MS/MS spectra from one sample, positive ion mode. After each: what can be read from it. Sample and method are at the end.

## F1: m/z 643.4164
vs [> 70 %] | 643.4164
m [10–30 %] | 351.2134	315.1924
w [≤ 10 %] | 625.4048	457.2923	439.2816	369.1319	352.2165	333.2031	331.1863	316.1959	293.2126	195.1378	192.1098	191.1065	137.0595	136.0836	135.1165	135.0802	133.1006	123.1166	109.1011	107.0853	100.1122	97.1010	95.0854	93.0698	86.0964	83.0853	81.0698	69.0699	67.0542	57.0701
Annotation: Likely formula C36H60O8 ([M+Na]+, ion C36H60NaO8+). RT = 452 s.
Fragment ions: 69.0699 C5H9+; 81.0698 C6H9+; 83.0853 C6H11+; 93.0698 C7H9+; 95.0854 C7H11+; 109.1011 C8H13+; 133.1006 C10H13+; 135.0802 C9H11O+; 137.0595 C8H9O2+; 191.1065 C12H15O2+; 315.1924 C18H28NaO3+; 331.1863 C18H28NaO4+; 351.2134 C18H32NaO5+; 439.2816 C26H40NaO4+; 625.4048 C36H58NaO7+ (H2O lost); 643.4164 C36H60NaO8+ (precursor)

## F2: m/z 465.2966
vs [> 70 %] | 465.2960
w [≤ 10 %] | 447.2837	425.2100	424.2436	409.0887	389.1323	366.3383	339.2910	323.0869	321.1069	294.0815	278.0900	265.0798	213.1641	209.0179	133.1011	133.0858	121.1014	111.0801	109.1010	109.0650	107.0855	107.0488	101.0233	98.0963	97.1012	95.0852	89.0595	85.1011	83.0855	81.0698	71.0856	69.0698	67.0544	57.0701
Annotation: Likely formula C23H45O7P ([M+H]+, ion C23H46O7P+). Likely class: Glycerophospholipids. This scan alone may not settle the call. RT = 456 s.
Possible structures for C23H45O7P [M+H]+ (probability): CCCCCCCCC=CCCCCCCCC(=O)OCC(O)COP(=O)(O)OCC (0.21); CCCCCCCCC=CCCCCCCCC(=O)OCC(O)COP(=O)(OC)OC (0.04); not listed (0.75)
Fragment ions: 57.0701 C4H9+; 67.0544 C5H7+; 69.0698 C5H9+; 71.0856 C5H11+; 81.0698 C6H9+; 83.0855 C6H11+; 85.1011 C6H13+; 89.0595 C4H9O2+; 95.0852 C7H11+; 97.1012 C7H13+; 101.0233 C4H5O3+; 107.0488 C7H7O+; 107.0855 C8H11+; 109.0650 C7H9O+; 109.1010 C8H13+; 111.0801 C7H11O+; 121.1014 C9H13+; 133.0858 C6H13O3+; 133.1011 C10H13+; 213.1641 C16H21+; 465.2960 C23H46O7P+ (precursor)

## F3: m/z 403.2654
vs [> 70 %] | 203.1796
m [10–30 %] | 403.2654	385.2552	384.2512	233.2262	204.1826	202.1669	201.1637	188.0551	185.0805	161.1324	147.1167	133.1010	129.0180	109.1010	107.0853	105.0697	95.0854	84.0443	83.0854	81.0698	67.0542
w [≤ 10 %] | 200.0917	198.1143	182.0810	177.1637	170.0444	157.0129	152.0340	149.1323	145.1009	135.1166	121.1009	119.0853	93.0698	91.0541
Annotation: Losses from the precursor: H2O to 385.2552. Low-mass fragments fit 170.0444 C7H8NO4+, 161.1324 C12H17+, 157.0129 C6H5O5+, 149.1323 C11H17+, 147.1167 C11H15+, 145.1009 C11H13+, 135.1166 C10H15+, 133.1010 C10H13+, 129.0180 C5H5O4+, 121.1009 C9H13+, 119.0853 C9H11+, 109.1010 C8H13+, 107.0853 C8H11+, 105.0697 C8H9+, 95.0854 C7H11+, 93.0698 C7H9+, 91.0541 C7H7+, 84.0443 C4H6NO+, 83.0854 C6H11+, 81.0698 C6H9+, 67.0542 C5H7+. No confident formula. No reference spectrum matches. RT = 455 s

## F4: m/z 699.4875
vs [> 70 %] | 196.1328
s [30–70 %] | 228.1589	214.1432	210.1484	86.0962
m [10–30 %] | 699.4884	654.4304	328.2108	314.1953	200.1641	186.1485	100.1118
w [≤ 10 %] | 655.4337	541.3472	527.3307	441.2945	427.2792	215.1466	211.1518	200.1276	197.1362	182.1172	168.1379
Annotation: Tentative composition C36H67N4O9+. RT = 455 s.
Fragment ions: 86.0962 C5H12N+; 100.1118 C6H14N+; 168.1379 C10H18NO+; 182.1172 C10H16NO2+; 186.1485 C10H20NO2+; 196.1328 C11H18NO2+; 200.1276 C10H18NO3+; 200.1641 C11H22NO2+; 210.1484 C12H20NO2+; 214.1432 C11H20NO3+; 228.1589 C12H22NO3+; 314.1953 C16H28NO5+; 328.2108 C17H30NO5+; 441.2945 C23H41N2O6+; 527.3307 C27H47N2O8+ (C9H20N2O lost); 541.3472 C28H49N2O8+ (C8H18N2O lost); 654.4304 C34H60N3O9+ (C2H7N lost); 699.4884 C36H67N4O9+ (precursor)

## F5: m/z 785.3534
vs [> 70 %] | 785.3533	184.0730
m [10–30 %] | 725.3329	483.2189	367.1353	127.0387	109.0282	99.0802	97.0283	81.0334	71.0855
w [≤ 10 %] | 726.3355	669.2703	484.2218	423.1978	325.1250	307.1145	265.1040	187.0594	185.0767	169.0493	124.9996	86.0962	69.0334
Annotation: Losses from the precursor: C2H4O2 to 725.3329. Low-mass fragments fit 127.0387 C6H7O3+, 109.0282 C6H5O2+, 99.0802 C6H11O+, 97.0283 C5H5O2+, 86.0962 C5H12N+, 81.0334 C5H5O+, 71.0855 C5H11+. No confident formula. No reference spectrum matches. RT = 449 s

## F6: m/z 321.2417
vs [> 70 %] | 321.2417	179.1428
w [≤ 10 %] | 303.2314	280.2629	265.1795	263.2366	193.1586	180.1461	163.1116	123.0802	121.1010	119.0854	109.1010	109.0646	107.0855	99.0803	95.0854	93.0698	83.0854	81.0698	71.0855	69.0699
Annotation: A weak lead: FA 20:4;O, C20H32O3, [M+H]+. RT = 450 s.
Fragment ions: 71.0855 C5H11+; 81.0698 C6H9+; 95.0854 C7H11+; 99.0803 C6H11O+; 109.1010 C8H13+; 121.1010 C9H13+; 123.0802 C8H11O+ (C12H22O2 lost); 179.1428 C12H19O+ (C8H14O2 lost); 265.1795 C16H25O3+ (C4H8 lost); 303.2314 C20H31O2+ (H2O lost); 321.2417 C20H33O3+ (precursor)

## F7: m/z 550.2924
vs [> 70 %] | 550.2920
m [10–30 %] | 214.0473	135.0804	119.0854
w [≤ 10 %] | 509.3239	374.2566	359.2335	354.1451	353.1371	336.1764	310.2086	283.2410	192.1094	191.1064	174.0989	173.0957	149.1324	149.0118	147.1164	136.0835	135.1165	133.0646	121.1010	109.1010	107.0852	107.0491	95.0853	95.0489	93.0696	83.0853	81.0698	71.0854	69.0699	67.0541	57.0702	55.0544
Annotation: Tentative composition C34H41NNaO4+. Another ion of the same compound would help confirm this. RT = 454 s.
Fragment ions: 55.0544 C4H7+; 57.0702 C4H9+; 67.0541 C5H7+; 69.0699 C5H9+; 71.0854 C5H11+; 81.0698 C6H9+; 83.0853 C6H11+; 93.0696 C7H9+; 95.0489 C6H7O+; 95.0853 C7H11+; 107.0491 C7H7O+; 107.0852 C8H11+; 109.1010 C8H13+; 119.0854 C9H11+; 121.1010 C9H13+; 133.0646 C9H9O+; 135.0804 C9H11O+; 135.1165 C10H15+; 147.1164 C11H15+; 149.1324 C11H17+; 173.0957 C12H13O+; 191.1064 C12H15O2+; 214.0473 C10H9NNaO3+; 283.2410 C21H31+; 353.1371 C22H20NNaO2+•; 354.1451 C22H21NNaO2+ (C12H20O2 lost); 359.2335 C24H32NaO+ (C10H9NO3 lost); 374.2566 C25H35NaO+•; 550.2920 C34H41NNaO4+ (precursor)

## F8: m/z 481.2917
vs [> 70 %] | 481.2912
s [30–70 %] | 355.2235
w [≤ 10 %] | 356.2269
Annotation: Likely formula C28H42O5 ([M+Na]+, ion C28H42NaO5+). RT = 453 s.
Possible structures for C28H42O5 [M+Na]+ (probability): Chaxine B, CC(C)C(C)C=CC(C)C1CCC2C(=CC(=O)OC3(C)CCC(O)CC3=O)C(=O)CCC21C (0.30); CC(C)C(C)C=CC(C)C1CCC2C(=CC(=O)OC3CCC(C)(O)C(=O)C3)C(=O)CCC21C (0.05); not listed (0.65)
Fragment ions: 355.2235 C21H32NaO3+ (C7H10O2 lost); 481.2912 C28H42NaO5+ (precursor)

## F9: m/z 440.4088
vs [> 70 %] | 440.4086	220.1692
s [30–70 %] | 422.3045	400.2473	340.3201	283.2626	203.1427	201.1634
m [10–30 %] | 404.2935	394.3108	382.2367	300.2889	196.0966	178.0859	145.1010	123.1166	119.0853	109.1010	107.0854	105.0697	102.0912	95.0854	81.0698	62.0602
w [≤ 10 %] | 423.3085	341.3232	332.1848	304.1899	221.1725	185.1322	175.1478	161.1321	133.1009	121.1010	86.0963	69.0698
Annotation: Likely formula C27H53NO3 ([M+H]+, ion C27H54NO3+). This scan alone may not settle the call. RT = 452 s.
Possible structures for C27H53NO3 [M+H]+ (probability): CCCCCCCCCCCCCCCC(=O)OCCN1C(C)(C)CC(O)CC1(C)C (in silico) (0.18); not listed (0.82)
Fragment ions: 62.0602 C2H8NO+; 69.0698 C5H9+; 81.0698 C6H9+; 86.0963 C5H12N+; 95.0854 C7H11+; 102.0912 C5H12NO+; 105.0697 C8H9+; 107.0854 C8H11+; 109.1010 C8H13+; 119.0853 C9H11+; 121.1010 C9H13+; 123.1166 C9H15+; 133.1009 C10H13+; 145.1010 C11H13+; 161.1321 C12H17+; 175.1478 C13H19+; 185.1322 C14H17+; 201.1634 C15H21+; 203.1427 C14H19O+; 220.1692 C14H22NO+; 283.2626 C18H35O2+ (C9H19NO lost); 300.2889 C18H38NO2+ (C9H16O lost); 340.3201 C21H42NO2+ (C6H12O lost); 440.4086 C27H54NO3+ (precursor)

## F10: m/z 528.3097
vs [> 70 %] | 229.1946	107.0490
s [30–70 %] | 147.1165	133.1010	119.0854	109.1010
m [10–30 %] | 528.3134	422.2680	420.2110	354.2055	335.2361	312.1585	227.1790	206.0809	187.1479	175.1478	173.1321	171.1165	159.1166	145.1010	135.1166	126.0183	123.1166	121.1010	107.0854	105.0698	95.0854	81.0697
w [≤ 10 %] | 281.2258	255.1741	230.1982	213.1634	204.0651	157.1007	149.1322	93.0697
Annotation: Tentative composition C34H42NO4+. RT = 452 s.
Possible structures for C34H41NO4 [M+H]+ (probability): C=CC(C)=CC1(C)C=C(C)C2C3CC(C)CC(C)C3C3Oc4ccc(cc4)CC4C(=O)NC(=O)C4C(=O)C1C32 (0.15); C=CC(C)=CC1(C)C=C(C)C2C3CC(C)CC(C)C3C3Oc4ccc(cc4)CC4(O)C=C(C(=O)N4)C(=O)C1C32 (0.10); Phomapyrrolidone B, CC1=CC2(C)C(=C(C)C3C4CC(C)CC(C)C4C4Oc5ccc(cc5)CC5C(O)=NC(=O)C5C(=O)C2C43)C1C (0.08); CC1=CC2(C)C(=C(C)C3C4CC(C)CC(C)C4C4Oc5ccc(cc5)CC5(O)C=C(C(=O)C2C43)C(O)=N5)C1C (0.03); not listed (0.64)
Fragment ions: 81.0697 C6H9+; 93.0697 C7H9+; 95.0854 C7H11+; 105.0698 C8H9+; 107.0490 C7H7O+; 107.0854 C8H11+; 109.1010 C8H13+; 119.0854 C9H11+; 121.1010 C9H13+; 123.1166 C9H15+; 126.0183 C5H4NO3+; 133.1010 C10H13+; 135.1166 C10H15+; 145.1010 C11H13+; 147.1165 C11H15+; 149.1322 C11H17+; 157.1007 C12H13+; 159.1166 C12H15+; 171.1165 C13H15+; 173.1321 C13H17+; 175.1478 C13H19+; 187.1479 C14H19+; 204.0651 C11H10NO3+; 206.0809 C11H12NO3+; 213.1634 C16H21+; 227.1790 C17H23+; 229.1946 C17H25+; 255.1741 C18H23O+; 281.2258 C21H29+; 312.1585 C19H22NO3+; 335.2361 C24H31O+ (C10H11NO3 lost); 354.2055 C22H28NO3+ (C12H14O lost); 422.2680 C27H36NO3+ (C7H6O lost); 528.3134 C34H42NO4+ (precursor)

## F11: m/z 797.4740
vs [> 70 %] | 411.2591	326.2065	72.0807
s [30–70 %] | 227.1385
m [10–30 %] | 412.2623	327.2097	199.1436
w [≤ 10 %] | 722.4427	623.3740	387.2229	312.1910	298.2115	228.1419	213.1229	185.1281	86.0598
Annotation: Low-mass fragments fit 86.0598 C4H8NO+, 72.0807 C4H10N+. No confident formula. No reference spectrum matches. RT = 446 s

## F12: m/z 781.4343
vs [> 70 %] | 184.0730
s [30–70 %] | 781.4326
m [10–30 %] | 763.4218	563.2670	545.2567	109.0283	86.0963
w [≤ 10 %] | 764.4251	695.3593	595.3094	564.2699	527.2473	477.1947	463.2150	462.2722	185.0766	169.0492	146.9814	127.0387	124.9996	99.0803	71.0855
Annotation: Low-mass fragments fit 109.0283 C6H5O2+, 99.0803 C6H11O+, 86.0963 C5H12N+. No confident formula. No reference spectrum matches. RT = 454 s

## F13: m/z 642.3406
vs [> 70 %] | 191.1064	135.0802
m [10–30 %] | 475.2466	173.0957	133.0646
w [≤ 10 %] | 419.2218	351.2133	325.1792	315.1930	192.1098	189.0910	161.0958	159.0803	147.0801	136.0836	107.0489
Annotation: [M+NH4]+ of C39H44O7; best candidate, uncertain: CC(C)(c1ccc(OCC(O)COc2ccc(C(C)(C)c3ccc(OCC4CO4)cc3)cc2)cc1)c1ccc(OCC2CO2)cc1. RT = 456 s.
Possible structures for C39H44O7 [M+NH4]+ (probability): CC(C)(c1ccc(OCC(O)COc2ccc(C(C)(C)c3ccc(OCC4CO4)cc3)cc2)cc1)c1ccc(OCC2CO2)cc1 (0.70); not listed (0.30)
Fragment ions: 107.0489 C7H7O+; 133.0646 C9H9O+; 135.0802 C9H11O+; 147.0801 C10H11O+; 161.0958 C11H13O+; 173.0957 C12H13O+; 191.1064 C12H15O2+; 325.1792 C21H25O3+; 475.2466 C30H35O5+ (C9H13NO2 lost)

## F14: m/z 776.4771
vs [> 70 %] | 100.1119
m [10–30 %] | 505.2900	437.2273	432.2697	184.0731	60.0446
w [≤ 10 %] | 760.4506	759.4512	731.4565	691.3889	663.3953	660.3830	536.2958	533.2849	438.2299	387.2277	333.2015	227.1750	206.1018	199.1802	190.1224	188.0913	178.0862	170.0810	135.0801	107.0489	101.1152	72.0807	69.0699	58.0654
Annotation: Low-mass fragments fit 107.0489 C7H7O+, 100.1119 C6H14N+, 72.0807 C4H10N+, 60.0446 C2H6NO+. No confident formula. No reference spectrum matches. RT = 455 s

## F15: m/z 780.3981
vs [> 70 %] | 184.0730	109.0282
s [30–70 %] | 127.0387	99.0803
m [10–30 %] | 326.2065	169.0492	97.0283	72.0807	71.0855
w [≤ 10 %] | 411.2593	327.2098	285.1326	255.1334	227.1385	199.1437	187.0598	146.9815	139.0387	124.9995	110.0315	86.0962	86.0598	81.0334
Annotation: Low-mass fragments fit 169.0492 C8H9O4+, 139.0387 C7H7O3+, 127.0387 C6H7O3+, 109.0282 C6H5O2+, 99.0803 C6H11O+, 97.0283 C5H5O2+, 86.0962 C5H12N+, 81.0334 C5H5O+, 72.0807 C4H10N+, 71.0855 C5H11+. No confident formula. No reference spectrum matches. RT = 450 s

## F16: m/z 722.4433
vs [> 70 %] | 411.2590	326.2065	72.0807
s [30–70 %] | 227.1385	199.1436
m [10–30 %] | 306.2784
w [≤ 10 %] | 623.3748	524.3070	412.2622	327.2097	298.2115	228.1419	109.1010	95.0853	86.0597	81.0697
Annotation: Tentative composition C35H60N7O9+. RT = 448 s.
Fragment ions: 72.0807 C4H10N+; 81.0697 C6H9+; 86.0597 C4H8NO+; 95.0853 C7H11+; 109.1010 C8H13+; 199.1436 C10H19N2O2+; 227.1385 C11H19N2O3+; 298.2115 C15H28N3O3+; 306.2784 C20H36NO+; 326.2065 C16H28N3O4+

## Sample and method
MS platform: Q Exactive
Run type: pooled QC
Method: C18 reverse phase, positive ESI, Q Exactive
Title: Chemical and Genetic Fungal Diversity
Accession: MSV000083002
